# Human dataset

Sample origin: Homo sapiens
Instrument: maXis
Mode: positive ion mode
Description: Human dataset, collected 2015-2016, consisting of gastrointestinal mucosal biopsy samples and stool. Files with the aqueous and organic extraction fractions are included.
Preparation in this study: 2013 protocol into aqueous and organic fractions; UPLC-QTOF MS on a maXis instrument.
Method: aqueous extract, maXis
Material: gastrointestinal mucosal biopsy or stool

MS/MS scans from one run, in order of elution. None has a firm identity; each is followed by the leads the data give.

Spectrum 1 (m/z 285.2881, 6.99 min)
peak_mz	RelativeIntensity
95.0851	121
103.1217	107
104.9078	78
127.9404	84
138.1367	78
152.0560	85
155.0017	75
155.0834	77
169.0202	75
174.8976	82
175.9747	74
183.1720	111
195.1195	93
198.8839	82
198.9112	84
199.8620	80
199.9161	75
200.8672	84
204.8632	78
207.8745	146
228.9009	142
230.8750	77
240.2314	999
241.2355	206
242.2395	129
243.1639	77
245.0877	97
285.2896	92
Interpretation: Losses from the precursor: C2H7N to 240.2314. Low-mass fragments fit 103.1217 C5H15N2+.

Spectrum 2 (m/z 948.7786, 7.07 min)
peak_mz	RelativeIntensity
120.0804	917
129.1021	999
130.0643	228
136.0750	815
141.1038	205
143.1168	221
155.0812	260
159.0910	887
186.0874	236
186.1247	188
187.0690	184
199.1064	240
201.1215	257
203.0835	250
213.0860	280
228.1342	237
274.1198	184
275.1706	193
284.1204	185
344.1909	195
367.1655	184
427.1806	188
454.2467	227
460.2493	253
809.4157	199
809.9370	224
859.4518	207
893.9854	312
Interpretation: Low-mass fragments fit 120.0804 C8H10N+. Possible markers: 120.0804 (phenylalanine immonium).

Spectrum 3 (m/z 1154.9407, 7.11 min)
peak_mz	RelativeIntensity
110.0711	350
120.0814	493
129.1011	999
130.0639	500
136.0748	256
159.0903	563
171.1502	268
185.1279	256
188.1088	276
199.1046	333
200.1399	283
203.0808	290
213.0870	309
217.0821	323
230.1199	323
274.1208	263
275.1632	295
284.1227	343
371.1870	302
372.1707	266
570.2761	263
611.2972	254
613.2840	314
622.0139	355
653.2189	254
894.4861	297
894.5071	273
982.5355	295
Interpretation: Low-mass fragments fit 120.0814 C8H10N+. Possible markers: 120.0814 (phenylalanine immonium).

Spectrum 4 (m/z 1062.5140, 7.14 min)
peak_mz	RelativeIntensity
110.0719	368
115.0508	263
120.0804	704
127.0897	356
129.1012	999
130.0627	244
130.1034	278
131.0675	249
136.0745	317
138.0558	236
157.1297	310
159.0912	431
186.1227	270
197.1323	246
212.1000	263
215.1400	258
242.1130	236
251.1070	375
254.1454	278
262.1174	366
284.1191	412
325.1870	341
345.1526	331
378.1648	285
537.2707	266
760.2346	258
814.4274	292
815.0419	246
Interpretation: Low-mass fragments fit 138.0558 C7H8NO2+, 120.0804 C8H10N+. Possible markers: 120.0804 (phenylalanine immonium).

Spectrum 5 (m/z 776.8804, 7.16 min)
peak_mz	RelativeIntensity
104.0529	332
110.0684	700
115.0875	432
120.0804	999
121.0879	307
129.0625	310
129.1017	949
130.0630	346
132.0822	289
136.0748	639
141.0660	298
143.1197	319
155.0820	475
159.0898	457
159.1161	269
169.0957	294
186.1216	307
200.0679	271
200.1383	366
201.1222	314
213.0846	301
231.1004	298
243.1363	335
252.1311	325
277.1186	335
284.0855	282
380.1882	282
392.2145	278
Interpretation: Low-mass fragments fit 159.1161 C12H15+, 120.0804 C8H10N+, 115.0875 C5H11N2O+. Possible markers: 120.0804 (phenylalanine immonium).

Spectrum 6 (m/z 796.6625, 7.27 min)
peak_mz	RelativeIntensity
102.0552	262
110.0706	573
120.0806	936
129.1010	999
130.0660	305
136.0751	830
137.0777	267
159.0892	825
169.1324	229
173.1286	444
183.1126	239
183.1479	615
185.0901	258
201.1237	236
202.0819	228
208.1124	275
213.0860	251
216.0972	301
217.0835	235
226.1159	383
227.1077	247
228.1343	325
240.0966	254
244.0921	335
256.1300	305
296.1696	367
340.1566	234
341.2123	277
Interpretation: Low-mass fragments fit 130.0660 C9H8N+, 120.0806 C8H10N+, 102.0552 C4H8NO2+. Possible markers: 130.0660 (indole methylene), 120.0806 (phenylalanine immonium).

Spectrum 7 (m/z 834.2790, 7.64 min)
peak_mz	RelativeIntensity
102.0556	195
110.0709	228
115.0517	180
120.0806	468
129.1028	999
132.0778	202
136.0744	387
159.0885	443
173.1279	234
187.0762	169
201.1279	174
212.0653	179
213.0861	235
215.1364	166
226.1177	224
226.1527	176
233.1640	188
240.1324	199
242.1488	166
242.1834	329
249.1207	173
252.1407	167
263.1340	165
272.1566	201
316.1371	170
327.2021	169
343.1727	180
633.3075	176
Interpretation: Low-mass fragments fit 129.1028 C6H13N2O+, 120.0806 C8H10N+, 102.0556 C4H8NO2+. Possible markers: 120.0806 (phenylalanine immonium).

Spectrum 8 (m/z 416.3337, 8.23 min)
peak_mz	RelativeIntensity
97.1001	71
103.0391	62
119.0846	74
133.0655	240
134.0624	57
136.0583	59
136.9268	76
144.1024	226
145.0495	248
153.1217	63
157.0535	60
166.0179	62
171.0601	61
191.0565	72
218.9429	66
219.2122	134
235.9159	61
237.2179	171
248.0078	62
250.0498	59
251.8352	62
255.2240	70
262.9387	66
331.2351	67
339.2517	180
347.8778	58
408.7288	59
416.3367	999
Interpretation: Low-mass fragments fit 144.1024 C7H14NO2+, 103.0391 C4H7O3+, 97.1001 C7H13+.

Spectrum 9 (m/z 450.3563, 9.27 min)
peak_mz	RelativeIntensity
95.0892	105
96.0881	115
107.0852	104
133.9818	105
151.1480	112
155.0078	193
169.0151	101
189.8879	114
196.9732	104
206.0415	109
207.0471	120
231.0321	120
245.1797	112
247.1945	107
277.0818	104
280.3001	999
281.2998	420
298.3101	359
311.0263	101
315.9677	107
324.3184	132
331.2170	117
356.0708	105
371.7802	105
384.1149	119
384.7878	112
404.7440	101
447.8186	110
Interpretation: Tentative composition C27H48NO4+. Some main peaks are unassigned, so the spectrum may be mixed.

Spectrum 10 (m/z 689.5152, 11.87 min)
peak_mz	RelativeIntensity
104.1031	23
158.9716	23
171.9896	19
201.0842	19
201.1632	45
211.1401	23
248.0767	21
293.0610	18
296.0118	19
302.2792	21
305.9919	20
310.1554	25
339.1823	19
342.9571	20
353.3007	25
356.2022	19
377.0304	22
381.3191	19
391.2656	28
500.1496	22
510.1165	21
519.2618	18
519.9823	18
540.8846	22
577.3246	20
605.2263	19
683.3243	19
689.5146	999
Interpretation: Tentative composition C38H74O8P+. This ion alone may not settle the call.
